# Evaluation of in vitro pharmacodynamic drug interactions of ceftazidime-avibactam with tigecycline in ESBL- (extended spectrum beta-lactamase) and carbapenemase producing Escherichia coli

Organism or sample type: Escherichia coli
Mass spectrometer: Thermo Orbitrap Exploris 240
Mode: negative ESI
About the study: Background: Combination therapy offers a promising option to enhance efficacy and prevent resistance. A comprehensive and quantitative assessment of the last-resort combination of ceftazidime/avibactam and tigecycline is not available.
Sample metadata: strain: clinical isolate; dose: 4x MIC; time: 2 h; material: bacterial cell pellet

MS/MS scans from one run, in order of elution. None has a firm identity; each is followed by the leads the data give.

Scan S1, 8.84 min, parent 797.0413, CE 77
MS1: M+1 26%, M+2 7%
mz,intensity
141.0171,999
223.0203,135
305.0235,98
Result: Likely salt cluster ion: C20H30O20Na9-.

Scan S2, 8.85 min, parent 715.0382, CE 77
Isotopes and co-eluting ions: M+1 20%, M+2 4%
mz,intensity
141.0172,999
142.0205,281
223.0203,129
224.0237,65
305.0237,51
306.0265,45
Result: Likely salt cluster ion: C18H27O18Na8-.

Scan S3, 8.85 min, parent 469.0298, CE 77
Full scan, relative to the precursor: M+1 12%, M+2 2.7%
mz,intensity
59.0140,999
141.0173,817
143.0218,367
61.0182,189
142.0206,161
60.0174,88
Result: Likely salt cluster ion: C12H18O12Na5-.

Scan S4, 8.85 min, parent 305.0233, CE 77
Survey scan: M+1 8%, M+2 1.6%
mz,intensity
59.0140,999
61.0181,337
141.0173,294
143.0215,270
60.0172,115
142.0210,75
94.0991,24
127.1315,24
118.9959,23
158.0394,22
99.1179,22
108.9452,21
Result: Likely salt cluster ion: C8H12O8Na3-.

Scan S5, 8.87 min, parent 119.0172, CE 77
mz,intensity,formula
119.0172,999,precursor
76.9702,611,CHO2S- (loss of C3H6)
60.9755,131,CHOS- (loss of C3H6O)
59.0141,101,C2H3O2- (loss of C2H4S)
59.9674,58,
101.0069,45,C4H5OS- (loss of H2O)
Result: Ion formula probably C4H7O2S-. The spectrum may be mixed.

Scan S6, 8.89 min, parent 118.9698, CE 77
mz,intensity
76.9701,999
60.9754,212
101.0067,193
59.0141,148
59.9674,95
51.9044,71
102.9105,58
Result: Likely inorganic or metal-containing ion.

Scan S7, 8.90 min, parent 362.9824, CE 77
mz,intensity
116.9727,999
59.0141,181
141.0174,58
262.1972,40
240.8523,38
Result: Likely salt cluster ion: C8H12O8ClNa4-.

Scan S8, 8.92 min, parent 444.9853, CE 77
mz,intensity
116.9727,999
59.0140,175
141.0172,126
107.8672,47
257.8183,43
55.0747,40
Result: Likely inorganic or metal-containing ion. A better scan would help confirm this.

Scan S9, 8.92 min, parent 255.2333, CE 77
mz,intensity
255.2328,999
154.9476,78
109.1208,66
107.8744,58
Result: The ion is C16H31O2-.

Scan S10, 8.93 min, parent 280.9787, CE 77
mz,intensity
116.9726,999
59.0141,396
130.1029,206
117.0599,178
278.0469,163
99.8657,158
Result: Likely salt cluster ion: C6H9O6ClNa3-. A better scan would help confirm this.

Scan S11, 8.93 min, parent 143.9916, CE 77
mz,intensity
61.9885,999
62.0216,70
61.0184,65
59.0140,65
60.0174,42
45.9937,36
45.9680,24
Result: Likely salt cluster ion: C2H3NO5Na-.

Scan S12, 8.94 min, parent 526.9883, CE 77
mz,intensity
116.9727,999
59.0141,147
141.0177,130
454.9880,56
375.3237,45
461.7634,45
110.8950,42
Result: Likely inorganic or metal-containing ion.

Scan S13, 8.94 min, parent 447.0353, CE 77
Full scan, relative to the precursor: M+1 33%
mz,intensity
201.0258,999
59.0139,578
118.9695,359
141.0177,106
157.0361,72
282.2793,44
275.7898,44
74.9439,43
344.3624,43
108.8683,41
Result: Candidate ion formulas, none certain: C17H12N4O9P- (score 0.25, explains 74%).

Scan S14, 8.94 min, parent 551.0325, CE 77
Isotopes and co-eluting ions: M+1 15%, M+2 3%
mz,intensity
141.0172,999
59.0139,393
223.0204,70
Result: Likely salt cluster ion: C14H21O14Na6-.

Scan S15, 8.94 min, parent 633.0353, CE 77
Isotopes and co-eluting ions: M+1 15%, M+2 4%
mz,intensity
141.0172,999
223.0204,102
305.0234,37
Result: Likely salt cluster ion: C16H24O16Na7-.

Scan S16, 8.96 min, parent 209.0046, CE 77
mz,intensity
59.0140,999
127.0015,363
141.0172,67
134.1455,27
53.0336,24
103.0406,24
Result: Likely salt cluster ion: C5H7O6Na2-.

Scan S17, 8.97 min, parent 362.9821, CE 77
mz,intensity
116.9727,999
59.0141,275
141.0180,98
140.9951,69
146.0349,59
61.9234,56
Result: Likely salt cluster ion: C8H12O8ClNa4-.

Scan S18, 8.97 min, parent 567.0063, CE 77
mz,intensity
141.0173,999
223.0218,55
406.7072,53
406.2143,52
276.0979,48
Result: Likely salt cluster ion: C12H21O16PNa5-. A better scan would help confirm this.

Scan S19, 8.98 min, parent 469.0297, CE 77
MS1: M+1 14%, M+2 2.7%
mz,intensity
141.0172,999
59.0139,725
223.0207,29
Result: Likely salt cluster ion: C12H18O12Na5-.

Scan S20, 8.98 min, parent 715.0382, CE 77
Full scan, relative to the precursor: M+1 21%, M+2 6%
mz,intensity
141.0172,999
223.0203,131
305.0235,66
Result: Likely salt cluster ion: C18H27O18Na8-.

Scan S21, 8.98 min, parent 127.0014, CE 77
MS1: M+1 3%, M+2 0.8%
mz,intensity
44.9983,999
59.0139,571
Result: Likely salt cluster ion: C3H4O4Na-.

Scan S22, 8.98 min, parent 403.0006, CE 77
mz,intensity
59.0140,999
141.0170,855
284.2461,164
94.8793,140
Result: Likely salt cluster ion: C8H15O12PNa3-.

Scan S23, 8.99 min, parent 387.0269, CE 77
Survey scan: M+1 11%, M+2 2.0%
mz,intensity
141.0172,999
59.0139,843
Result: Likely salt cluster ion: C10H15O10Na4-.

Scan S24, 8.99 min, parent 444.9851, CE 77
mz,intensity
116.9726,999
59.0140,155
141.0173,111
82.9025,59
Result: Likely inorganic or metal-containing ion. A better scan would help confirm this.

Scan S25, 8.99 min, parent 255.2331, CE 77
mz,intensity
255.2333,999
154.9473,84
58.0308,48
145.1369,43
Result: Ion formula probably C16H31O2-.
